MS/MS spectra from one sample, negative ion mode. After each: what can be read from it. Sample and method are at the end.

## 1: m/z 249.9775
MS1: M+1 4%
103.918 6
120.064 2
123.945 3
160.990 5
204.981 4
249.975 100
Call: Likely inorganic or metal-containing ion. RT 4.4 min. CE 25.

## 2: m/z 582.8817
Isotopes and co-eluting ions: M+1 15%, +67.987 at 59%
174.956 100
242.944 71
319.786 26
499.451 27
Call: Likely inorganic or metal-containing ion. RT 4.5 min. CE 25.

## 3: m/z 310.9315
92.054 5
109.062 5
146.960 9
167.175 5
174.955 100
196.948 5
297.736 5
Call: Likely inorganic or metal-containing ion. The spectrum may be mixed. RT 4.5 min. CE 25.

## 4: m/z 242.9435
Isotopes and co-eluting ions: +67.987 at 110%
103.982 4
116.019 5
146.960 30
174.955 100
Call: Likely inorganic or metal-containing ion. RT 4.5 min. CE 25.

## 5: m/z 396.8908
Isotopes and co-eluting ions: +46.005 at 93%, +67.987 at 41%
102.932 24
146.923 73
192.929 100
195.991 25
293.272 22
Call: Likely inorganic or metal-containing ion. RT 4.5 min. CE 25.

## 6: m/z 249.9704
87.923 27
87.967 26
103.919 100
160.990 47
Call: Likely inorganic or metal-containing ion. The spectrum may be mixed. RT 4.5 min. CE 25.

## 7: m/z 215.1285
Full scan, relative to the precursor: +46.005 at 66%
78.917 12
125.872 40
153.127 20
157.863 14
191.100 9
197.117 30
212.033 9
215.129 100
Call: Ion formula C11H19O4-; adduct and structure open. This scan alone may not settle the call. RT 4.5 min. CE 25.

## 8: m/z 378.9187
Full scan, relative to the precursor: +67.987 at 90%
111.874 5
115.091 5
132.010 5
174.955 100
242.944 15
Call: Likely inorganic or metal-containing ion. RT 4.5 min. CE 25.

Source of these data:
Organism: Homo sapiens
Instrument: Thermo Q Exactive Orbitrap
Medium: DMEM with 10% fetal bovine serum
Strain: RCC4
Material: renal cancer cells
Genotype: STBD1 knockdown (shSTBD1)
Method: negative ion mode
Extract: methanol-chloroform lipid extraction
Study: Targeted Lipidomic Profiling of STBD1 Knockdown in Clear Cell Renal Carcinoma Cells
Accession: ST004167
